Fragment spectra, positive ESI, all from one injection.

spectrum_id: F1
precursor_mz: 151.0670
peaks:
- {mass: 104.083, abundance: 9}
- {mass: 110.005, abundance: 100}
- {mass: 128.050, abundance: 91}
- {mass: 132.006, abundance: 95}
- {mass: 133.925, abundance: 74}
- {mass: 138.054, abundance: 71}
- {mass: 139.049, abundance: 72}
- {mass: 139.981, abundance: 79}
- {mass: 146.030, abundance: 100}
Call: Small ions: 104.083 C3H10N3O+. Elutes at 3.7 min.

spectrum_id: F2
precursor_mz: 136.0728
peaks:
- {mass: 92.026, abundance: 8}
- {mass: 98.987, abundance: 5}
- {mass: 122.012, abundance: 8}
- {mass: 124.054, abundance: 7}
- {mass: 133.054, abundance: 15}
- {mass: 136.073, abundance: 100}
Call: Tentative composition C6H11NNaO+. A better scan would help confirm this. Elutes at 4.6 min.

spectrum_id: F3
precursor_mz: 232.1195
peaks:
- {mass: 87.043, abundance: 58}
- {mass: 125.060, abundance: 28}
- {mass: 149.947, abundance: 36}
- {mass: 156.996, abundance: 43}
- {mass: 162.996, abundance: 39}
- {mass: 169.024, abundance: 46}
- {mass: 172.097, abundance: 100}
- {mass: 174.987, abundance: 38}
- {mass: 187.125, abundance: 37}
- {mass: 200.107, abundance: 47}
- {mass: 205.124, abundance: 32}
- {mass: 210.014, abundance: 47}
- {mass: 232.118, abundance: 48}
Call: Not annotated. Elutes at 4.8 min.

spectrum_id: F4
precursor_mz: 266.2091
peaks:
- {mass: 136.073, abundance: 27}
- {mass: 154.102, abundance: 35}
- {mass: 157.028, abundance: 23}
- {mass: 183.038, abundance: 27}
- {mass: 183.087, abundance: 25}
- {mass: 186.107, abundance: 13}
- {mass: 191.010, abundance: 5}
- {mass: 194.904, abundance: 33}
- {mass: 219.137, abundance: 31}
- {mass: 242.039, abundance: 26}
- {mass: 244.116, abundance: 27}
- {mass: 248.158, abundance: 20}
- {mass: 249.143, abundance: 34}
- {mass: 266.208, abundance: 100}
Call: Ion formula C14H29NNaO2+; adduct and structure open. Another ion of the same compound would help confirm this. Some main peaks are unassigned, so the spectrum may be mixed. Elutes at 5.5 min.

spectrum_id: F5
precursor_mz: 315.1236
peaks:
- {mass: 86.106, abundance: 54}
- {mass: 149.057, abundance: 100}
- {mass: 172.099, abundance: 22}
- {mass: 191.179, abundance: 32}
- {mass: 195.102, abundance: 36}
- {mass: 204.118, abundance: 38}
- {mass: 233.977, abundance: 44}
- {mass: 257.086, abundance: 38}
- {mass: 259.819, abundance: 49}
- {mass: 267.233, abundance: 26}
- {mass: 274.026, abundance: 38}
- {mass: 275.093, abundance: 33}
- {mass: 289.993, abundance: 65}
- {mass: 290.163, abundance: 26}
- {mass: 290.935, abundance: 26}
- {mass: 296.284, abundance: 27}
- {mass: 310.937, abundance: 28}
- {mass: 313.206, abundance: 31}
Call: Tentative composition C18H19O5+. A better scan would help confirm this. Some main peaks are unassigned, so the spectrum may be mixed. Elutes at 5.6 min.

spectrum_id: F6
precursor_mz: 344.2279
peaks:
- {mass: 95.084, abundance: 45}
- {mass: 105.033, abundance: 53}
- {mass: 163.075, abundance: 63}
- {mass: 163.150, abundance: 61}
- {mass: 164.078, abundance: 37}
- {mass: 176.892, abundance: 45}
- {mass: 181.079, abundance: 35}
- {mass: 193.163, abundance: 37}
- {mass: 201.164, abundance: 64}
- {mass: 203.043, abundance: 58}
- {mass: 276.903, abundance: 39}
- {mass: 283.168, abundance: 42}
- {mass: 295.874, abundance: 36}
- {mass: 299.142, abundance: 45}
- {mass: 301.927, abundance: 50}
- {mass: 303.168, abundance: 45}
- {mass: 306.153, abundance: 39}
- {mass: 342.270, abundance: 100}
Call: Tentative composition C14H34NO8+. The call may need more than this one scan. Some main peaks are unassigned, so the spectrum may be mixed. Elutes at 6.0 min.

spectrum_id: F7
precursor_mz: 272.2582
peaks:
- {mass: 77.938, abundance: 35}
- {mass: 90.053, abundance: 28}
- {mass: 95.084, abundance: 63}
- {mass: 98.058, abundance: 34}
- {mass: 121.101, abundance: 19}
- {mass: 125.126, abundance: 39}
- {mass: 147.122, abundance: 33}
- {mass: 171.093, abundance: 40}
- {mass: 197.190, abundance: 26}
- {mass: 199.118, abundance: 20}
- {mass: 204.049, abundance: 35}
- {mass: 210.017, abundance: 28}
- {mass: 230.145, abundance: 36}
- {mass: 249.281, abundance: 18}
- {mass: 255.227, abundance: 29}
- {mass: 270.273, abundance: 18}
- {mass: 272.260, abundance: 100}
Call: Tentative composition C16H34NO2+. A better scan would help confirm this. Some main peaks are unassigned, so the spectrum may be mixed. Elutes at 6.2 min.

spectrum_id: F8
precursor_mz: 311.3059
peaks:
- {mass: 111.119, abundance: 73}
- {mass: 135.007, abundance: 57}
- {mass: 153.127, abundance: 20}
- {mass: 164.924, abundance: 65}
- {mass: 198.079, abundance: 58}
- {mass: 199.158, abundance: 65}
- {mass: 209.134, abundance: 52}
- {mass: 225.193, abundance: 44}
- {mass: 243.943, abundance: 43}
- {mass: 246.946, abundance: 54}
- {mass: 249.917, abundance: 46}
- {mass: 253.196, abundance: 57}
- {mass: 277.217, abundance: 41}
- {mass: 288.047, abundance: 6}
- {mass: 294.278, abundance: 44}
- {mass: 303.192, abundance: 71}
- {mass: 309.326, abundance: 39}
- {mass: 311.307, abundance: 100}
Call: Tentative composition C19H39N2O+. Elutes at 7.2 min.

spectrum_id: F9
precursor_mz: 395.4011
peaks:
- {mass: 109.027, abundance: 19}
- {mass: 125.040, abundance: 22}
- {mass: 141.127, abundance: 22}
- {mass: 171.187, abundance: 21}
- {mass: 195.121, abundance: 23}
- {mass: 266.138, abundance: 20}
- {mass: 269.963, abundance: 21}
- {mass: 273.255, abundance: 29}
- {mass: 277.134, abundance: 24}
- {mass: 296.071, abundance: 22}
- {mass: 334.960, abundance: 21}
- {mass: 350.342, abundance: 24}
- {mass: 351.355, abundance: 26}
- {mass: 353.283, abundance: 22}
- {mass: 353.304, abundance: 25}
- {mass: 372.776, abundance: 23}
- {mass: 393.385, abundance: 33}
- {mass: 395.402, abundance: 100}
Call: Losses from the precursor: C2H7N to 350.342. Small ions: 171.187 C10H23N2+. Elutes at 7.5 min.

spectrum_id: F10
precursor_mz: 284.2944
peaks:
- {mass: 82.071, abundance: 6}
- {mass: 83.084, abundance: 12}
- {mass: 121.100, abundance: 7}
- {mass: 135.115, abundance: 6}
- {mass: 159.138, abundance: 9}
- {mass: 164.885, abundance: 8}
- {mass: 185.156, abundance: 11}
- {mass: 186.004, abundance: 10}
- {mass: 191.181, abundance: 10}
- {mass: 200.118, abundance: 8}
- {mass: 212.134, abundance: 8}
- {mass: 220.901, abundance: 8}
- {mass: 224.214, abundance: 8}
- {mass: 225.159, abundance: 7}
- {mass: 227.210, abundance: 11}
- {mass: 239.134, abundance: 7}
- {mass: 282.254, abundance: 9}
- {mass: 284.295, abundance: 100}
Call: Tentative composition C18H38NO+. A better scan would help confirm this. Elutes at 7.9 min.

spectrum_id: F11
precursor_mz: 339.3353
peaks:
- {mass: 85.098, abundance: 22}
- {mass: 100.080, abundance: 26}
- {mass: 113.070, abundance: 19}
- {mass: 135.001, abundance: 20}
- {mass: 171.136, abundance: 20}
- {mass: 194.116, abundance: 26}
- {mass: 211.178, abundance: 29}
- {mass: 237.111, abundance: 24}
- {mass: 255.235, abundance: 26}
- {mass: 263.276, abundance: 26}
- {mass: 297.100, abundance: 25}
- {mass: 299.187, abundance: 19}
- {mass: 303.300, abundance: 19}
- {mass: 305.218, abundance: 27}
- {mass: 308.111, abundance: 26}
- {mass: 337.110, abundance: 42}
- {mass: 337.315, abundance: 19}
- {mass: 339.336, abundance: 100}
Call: No confident match or formula. Elutes at 8.8 min.

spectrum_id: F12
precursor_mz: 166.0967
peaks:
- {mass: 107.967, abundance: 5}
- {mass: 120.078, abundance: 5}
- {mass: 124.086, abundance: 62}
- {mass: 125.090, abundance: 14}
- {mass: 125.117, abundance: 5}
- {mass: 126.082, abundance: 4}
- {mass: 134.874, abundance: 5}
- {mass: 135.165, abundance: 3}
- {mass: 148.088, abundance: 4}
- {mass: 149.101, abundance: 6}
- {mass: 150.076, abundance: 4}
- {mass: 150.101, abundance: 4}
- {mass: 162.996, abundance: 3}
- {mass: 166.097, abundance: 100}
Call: Likely formula C8H11N3O ([M+H]+, ion C8H12N3O+). A better scan would help confirm this. Estimated probability 0.72. Elutes at 9.7 min.
Peak assignments: 124.086 = C6H10N3+ (loss of C2H2O); 148.088 = C8H10N3+ (loss of H2O); 166.097 = precursor

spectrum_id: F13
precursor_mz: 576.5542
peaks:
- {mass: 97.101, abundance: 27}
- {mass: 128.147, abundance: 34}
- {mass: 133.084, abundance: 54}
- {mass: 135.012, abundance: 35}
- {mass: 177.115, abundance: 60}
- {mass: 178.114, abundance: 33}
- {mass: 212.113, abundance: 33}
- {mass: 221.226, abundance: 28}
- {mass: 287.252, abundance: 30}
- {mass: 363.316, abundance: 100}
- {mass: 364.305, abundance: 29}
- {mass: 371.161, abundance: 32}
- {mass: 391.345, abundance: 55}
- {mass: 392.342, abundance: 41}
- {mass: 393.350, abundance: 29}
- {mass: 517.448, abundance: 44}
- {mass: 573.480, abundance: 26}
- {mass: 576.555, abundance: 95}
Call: Small ions: 97.101 C7H13+. Elutes at 9.7 min.

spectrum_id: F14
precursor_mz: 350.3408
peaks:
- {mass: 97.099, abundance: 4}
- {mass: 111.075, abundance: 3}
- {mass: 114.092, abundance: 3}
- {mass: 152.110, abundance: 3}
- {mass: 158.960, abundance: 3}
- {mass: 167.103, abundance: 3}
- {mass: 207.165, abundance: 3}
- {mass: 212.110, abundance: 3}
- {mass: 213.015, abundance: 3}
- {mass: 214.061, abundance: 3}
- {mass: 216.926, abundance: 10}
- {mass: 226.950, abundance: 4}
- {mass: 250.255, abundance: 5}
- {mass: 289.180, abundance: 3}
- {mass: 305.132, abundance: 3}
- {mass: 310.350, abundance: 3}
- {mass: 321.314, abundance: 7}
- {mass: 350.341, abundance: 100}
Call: Not annotated. Elutes at 9.8 min.

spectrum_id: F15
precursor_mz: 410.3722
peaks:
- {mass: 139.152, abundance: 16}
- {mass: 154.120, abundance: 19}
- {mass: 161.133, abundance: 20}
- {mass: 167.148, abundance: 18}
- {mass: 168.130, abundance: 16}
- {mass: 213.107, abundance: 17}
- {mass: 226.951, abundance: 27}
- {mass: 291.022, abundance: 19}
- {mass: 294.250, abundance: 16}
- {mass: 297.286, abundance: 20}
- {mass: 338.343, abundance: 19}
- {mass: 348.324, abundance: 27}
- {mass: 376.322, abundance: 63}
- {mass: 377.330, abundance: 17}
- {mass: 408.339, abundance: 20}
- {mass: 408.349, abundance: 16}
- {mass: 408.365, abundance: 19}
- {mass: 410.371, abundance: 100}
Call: Small ions: 161.133 C12H17+. Elutes at 9.8 min.

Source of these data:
Organism or sample type: Pan troglodytes
MS platform: maXis
Preparation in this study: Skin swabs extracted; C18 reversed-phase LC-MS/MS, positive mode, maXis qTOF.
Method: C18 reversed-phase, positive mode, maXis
Material: skin swab
Data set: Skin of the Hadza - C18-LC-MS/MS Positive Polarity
